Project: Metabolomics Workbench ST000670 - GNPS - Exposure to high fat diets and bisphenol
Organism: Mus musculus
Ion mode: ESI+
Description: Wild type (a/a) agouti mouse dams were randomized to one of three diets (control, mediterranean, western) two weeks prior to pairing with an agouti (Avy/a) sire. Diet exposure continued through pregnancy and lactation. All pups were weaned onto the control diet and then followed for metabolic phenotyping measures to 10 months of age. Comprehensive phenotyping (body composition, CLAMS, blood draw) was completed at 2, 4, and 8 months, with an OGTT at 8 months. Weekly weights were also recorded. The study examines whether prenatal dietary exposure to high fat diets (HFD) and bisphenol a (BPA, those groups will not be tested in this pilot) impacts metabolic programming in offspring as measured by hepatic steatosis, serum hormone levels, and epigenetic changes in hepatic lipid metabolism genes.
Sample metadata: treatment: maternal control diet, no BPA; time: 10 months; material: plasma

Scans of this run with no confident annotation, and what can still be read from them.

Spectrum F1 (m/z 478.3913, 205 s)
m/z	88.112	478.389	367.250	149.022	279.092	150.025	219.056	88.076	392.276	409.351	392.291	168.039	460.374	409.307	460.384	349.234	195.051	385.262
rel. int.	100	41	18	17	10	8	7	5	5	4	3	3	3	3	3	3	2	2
ion	C5H14N+	precursor	-	C8H5O3+	-	-	-	C4H10NO+	C23H38NO4+ (loss of C6H14)	-	-	-	-	-	-	-	-	-
ID: Ion formula C29H52NO4+; adduct and structure open. This scan alone may not settle the call. Estimated probability 0.96.

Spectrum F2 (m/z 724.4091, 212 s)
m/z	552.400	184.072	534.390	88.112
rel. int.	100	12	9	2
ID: Candidate ion formulas, none certain: C34H62NO15+ (95% of fragment height). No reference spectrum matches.

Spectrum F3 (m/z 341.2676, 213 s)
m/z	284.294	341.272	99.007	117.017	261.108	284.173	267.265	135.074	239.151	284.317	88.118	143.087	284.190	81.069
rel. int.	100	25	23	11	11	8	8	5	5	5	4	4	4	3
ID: Ion formula C20H37O4+; adduct and structure open. This scan alone may not settle the call. Some main peaks are unassigned, so the spectrum may be mixed.

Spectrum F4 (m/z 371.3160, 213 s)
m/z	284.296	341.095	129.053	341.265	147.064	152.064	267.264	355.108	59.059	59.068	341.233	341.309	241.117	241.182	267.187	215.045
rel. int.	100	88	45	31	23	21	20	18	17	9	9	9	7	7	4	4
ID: Ion formula C22H43O4+; adduct and structure open. This scan alone may not settle the call. Some main peaks are unassigned, so the spectrum may be mixed.

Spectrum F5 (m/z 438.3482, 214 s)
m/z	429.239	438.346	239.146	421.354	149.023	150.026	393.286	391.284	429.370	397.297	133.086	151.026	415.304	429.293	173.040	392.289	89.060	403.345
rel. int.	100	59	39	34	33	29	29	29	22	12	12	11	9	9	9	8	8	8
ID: Tentative composition C26H46NO4+. The selected precursor is its M+2 isotope peak.

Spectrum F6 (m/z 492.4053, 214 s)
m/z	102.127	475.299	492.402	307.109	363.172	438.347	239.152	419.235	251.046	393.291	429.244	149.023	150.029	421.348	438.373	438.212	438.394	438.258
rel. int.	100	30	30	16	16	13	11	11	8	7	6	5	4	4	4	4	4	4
ion	C6H16N+	-	precursor	-	-	C30H46O2+•	C13H21NO3+•	-	-	-	-	C8H5O3+	-	C30H45O+ (loss of H9NO3)	C30H48NO+ (loss of 3 H2O)	-	-	-
ID: Tentative composition C30H54NO4+. This scan alone may not settle the call. Estimated probability 0.78.

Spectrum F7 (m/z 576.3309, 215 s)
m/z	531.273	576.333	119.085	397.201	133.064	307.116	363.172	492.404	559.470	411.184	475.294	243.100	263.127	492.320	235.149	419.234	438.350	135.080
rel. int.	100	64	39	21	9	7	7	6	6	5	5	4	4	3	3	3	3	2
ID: Mass differences fit C2H7N to 531.273. Small ions: 119.085 C9H11+. No formula scored well. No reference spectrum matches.

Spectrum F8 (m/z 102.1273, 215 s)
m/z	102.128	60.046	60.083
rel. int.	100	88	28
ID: Tentative composition C6H16N+.
